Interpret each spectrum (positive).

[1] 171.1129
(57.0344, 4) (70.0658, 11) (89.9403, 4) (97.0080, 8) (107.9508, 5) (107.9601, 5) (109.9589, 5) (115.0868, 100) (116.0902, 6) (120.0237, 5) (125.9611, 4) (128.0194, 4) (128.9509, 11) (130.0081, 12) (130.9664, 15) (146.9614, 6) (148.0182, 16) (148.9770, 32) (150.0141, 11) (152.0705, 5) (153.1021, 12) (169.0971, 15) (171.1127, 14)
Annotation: Ion C8H15N2O2+, likely [M+H]+ of C8H14N2O2; structure open. Eluted at 88 s.
Peak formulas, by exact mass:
- 57.0344 = C3H5O+
- 70.0658 = C4H8N+
- 115.0868 = C5H11N2O+ (loss of C3H4O)
- 153.1021 = C8H13N2O+ (loss of H2O)
- 171.1127 = C8H15N2O2+ precursor
Chance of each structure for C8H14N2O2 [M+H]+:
- N-(2-oxopiperidin-3-yl)propanamide, CCC(=O)NC1CCCNC1=O: 0.20
- other: 0.80

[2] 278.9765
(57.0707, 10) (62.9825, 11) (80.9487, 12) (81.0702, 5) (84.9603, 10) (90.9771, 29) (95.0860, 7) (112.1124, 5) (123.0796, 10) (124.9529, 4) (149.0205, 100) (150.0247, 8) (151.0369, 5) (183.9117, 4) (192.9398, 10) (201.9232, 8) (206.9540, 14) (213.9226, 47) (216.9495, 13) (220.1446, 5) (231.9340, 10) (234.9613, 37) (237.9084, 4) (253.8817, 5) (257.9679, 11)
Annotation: Reads as inorganic or metal-containing ion. Eluted at 88 s.

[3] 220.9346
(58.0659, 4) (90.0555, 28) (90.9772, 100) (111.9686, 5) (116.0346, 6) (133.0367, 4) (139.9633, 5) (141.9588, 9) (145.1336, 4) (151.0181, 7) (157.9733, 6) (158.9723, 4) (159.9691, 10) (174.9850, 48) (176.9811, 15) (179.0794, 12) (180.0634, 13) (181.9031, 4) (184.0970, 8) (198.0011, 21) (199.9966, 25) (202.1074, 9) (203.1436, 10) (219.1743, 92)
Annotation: No confident formula. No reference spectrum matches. Eluted at 89 s.

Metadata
Sample origin: Streptomyces nojiriensis
Mass spectrometer: Q Exactive HF
Study design: Test upload of LC-MS data from Streptomyces nojiriensis, strain JCM3382, with three runs that appear to be replicates.
Run details: strain: JCM3382
Dataset: Test upload 20210730 test Data set
